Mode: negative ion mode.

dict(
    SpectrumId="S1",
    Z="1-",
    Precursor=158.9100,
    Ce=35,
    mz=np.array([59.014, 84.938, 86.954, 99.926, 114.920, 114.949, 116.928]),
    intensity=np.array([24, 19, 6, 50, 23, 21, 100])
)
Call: Likely inorganic or metal-containing ion. The spectrum may be mixed. Retention time: 8.9 min.

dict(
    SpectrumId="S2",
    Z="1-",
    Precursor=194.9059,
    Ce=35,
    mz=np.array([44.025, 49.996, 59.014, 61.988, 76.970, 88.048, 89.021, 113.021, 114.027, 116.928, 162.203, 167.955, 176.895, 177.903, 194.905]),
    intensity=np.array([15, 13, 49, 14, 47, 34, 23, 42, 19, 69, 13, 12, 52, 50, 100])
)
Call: Losses from the precursor: H2O to 176.895. Retention time: 8.9 min.

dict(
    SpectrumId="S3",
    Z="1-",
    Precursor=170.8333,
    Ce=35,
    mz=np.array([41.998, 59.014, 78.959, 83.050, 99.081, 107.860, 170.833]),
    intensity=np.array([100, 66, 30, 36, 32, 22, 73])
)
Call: No confident match or formula. Retention time: 8.9 min.

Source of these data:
Organism: Homo sapiens
Mass spectrometer: Thermo Orbitrap Fusion Lumos Tribrid
Preparation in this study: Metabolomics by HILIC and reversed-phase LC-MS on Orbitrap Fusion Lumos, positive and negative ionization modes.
Run details: material: CAR-T cells; method: HILIC negative mode; health: leukemia, short-term responder to CD19 CAR T therapy; treatment: rapamycin (mTOR inhibitor)
Data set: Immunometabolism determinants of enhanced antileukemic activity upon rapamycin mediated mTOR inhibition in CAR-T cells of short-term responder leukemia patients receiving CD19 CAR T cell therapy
